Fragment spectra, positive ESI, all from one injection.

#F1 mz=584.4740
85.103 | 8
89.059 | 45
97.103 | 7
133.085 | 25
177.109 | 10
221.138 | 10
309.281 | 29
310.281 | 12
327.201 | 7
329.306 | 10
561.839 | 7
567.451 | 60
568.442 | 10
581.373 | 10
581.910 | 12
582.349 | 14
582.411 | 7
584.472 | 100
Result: Best ion formula, uncertain: C30H66NO9+. Retention 424 s.

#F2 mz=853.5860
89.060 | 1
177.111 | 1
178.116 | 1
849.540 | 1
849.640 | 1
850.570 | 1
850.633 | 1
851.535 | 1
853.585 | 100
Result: Best ion formula, uncertain: C42H86NaO15+. Another ion of the same compound would help confirm this. Retention 411 s.

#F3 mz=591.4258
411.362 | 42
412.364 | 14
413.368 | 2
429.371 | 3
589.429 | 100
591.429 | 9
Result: Likely formula C35H58O7 ([M+H]+, ion C35H59O7+). Some main peaks are unassigned, so the spectrum may be mixed. Retention 422 s.

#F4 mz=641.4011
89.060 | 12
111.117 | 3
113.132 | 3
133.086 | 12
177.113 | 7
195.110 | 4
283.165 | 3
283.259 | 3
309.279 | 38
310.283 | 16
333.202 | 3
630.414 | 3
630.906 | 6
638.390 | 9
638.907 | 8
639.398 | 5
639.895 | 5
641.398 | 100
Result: Best ion formula, uncertain: C36H58NaO8+. Estimated probability 0.51. Retention 420 s.
Assigned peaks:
- 111.117 C8H15+
- 113.132 C8H17+
- 309.279 C20H37O2+
- 333.202 C18H30NaO4+
- 641.398 C36H58NaO8+ precursor

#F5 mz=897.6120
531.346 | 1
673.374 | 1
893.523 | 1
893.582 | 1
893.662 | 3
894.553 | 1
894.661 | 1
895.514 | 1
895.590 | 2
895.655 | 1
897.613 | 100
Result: Best ion formula, uncertain: C44H90NaO16+. Another ion of the same compound would help confirm this. Retention 410 s.

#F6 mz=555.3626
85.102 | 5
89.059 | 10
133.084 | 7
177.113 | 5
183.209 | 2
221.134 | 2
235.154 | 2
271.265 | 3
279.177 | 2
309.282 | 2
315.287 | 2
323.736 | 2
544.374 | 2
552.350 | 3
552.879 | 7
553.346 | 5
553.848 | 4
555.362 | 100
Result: Small ions: 89.059 C4H9O2+, 85.102 C6H13+. Often a marker: 89.059 (polyethylene glycol unit); isomers are possible. Retention 413 s.

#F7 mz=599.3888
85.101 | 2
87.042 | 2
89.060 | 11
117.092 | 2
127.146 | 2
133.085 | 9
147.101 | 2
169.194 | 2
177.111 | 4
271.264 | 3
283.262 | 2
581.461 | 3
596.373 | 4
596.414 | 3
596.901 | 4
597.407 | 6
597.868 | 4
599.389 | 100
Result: Best ion formula, uncertain: C34H56NaO7+. Another ion of the same compound would help confirm this. Retention 411 s.

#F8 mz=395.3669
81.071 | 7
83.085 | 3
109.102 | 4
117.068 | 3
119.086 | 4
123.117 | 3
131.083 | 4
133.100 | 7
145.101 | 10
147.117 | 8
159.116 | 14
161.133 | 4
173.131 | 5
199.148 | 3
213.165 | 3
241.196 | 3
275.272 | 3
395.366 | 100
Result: Best ion formula, uncertain: C29H47+. Class: Steroids and steroid derivatives. Estimated probability 0.88. Retention 413 s.
Assigned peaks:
- 81.071 C6H9+
- 83.085 C6H11+
- 109.102 C8H13+
- 119.086 C9H11+
- 123.117 C9H15+
- 145.101 C11H13+
- 147.117 C11H15+
- 159.116 C12H15+
- 199.148 C15H19+
- 241.196 C18H25+
- 275.272 C20H35+
- 395.366 C29H47+ precursor
Chance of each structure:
- Ikshusterol, CCC(CCC(C)C1CCC2C3C(O)C=C4CC(O)CCC4(C)C3CCC12C)C(C)C as [M+H-2H2O]+ (19%)
- Stigmast-4-ene-3,6-diol, CCC(CCC(C)C1CCC2C3CC(O)C4=CC(O)CCC4(C)C3CCC12C)C(C)C as [M+H-2H2O]+ (4%)
- CCC(CCC(C)C1CCC2C3C=CC4=CC=CCC4(C)C3CCC12C)C(C)C as [M+H]+ (4%)
- other (73%)

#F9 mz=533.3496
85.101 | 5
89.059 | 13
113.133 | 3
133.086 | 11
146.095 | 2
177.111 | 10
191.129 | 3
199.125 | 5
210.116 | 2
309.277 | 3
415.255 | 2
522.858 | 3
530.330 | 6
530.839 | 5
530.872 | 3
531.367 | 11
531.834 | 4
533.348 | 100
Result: Small ions: 133.086 C6H13O3+, 89.059 C4H9O2+, 85.101 C6H13+. Often a marker: 133.086 (polyethylene glycol unit), 89.059 (polyethylene glycol unit); isomers are possible. Retention 415 s.

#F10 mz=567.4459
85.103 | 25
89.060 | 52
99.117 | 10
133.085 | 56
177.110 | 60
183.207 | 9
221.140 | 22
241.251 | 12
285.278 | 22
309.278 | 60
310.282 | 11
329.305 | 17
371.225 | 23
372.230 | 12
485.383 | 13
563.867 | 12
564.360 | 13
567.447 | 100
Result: Likely formula C30H62O9 ([M+H]+, ion C30H63O9+). This scan alone may not settle the call. Estimated probability 0.77. Retention 425 s.
Assigned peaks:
- 89.060 C4H9O2+
- 99.117 C7H15+
- 133.085 C6H13O3+
- 241.251 C16H33O+
- 285.278 C18H37O2+
- 309.278 C20H37O2+
- 329.305 C20H41O3+
- 485.383 C28H53O6+
- 567.447 C30H63O9+ precursor
Chance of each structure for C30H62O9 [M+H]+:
- CCCCCCCCCCCCCCOCCOCCOCCOCCOCCOCCOCCOCCO (32%)
- other (68%)

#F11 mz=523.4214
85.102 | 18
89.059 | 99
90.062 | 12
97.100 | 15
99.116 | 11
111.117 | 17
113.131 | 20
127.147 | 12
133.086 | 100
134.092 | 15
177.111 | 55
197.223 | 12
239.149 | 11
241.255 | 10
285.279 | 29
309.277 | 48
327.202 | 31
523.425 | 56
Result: Small ions: 133.086 C6H13O3+, 111.117 C8H15+, 99.116 C7H15+, 89.059 C4H9O2+. Often a marker: 133.086 (polyethylene glycol unit), 89.059 (polyethylene glycol unit); isomers are possible. Candidate ion formulas, none certain: C28H59O8+ 0.35. Retention 426 s.

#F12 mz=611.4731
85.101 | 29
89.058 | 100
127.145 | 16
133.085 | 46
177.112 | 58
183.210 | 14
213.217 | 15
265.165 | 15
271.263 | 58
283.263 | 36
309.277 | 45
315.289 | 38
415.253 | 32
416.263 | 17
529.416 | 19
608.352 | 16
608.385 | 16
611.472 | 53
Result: Likely formula C32H66O10 ([M+H]+, ion C32H67O10+). Estimated probability 0.81. Retention 417 s.
Assigned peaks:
- 85.101 C6H13+
- 133.085 C6H13O3+
- 177.112 C8H17O4+
- 183.210 C13H27+
- 265.165 C12H25O6+
- 271.263 C17H35O2+
- 283.263 C18H35O2+
- 309.277 C20H37O2+
- 315.289 C19H39O3+
- 415.253 C18H39O10+
- 611.472 C32H67O10+ precursor
Chance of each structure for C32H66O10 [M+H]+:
- CCCCCCCCCCCCCCOCCOCCOCCOCCOCCOCCOCCOCCOCCO (21%)
- other (79%)

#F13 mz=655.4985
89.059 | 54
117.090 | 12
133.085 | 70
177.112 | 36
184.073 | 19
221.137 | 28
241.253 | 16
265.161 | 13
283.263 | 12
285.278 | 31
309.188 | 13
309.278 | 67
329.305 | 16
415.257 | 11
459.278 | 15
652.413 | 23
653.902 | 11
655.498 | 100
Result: Likely formula C34H70O11 ([M+H]+, ion C34H71O11+). Class: Organooxygen compounds. This scan alone may not settle the call. Estimated probability 0.90. Retention 422 s.
Assigned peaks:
- 89.059 C4H9O2+
- 177.112 C8H17O4+
- 184.073 C9H12O4+•
- 221.137 C10H21O5+
- 241.253 C16H33O+
- 283.263 C18H35O2+
- 285.278 C18H37O2+
- 309.278 C20H37O2+
- 329.305 C20H41O3+
- 459.278 C20H43O11+
- 655.498 C34H71O11+ precursor
Chance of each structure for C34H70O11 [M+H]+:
- CCCCCCCCCCCCCCOCCOCCOCCOCCOCCOCCOCCOCCOCCOCCO (42%)
- other (58%)

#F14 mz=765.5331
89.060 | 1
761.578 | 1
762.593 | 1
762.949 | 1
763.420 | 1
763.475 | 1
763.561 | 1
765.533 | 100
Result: Best ion formula, uncertain: C38H78NaO13+. Another ion of the same compound would help confirm this. Retention 412 s.

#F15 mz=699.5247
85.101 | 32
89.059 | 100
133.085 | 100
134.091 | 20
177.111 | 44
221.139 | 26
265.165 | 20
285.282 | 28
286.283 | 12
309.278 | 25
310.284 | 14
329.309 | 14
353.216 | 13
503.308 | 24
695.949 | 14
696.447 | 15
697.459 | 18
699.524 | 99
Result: Likely formula C36H74O12 ([M+H]+, ion C36H75O12+). Estimated probability 0.73. Retention 421 s.
Assigned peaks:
- 85.101 C6H13+
- 89.059 C4H9O2+
- 133.085 C6H13O3+
- 177.111 C8H17O4+
- 221.139 C10H21O5+
- 265.165 C12H25O6+
- 309.278 C20H37O2+
- 353.216 C16H33O8+
- 699.524 C36H75O12+ precursor
Chance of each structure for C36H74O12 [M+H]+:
- CCCCCCCCCCCCCCOCCOCCOCCOCCOCCOCCOCCOCCOCCOCCOCCO (38%)
- other (62%)
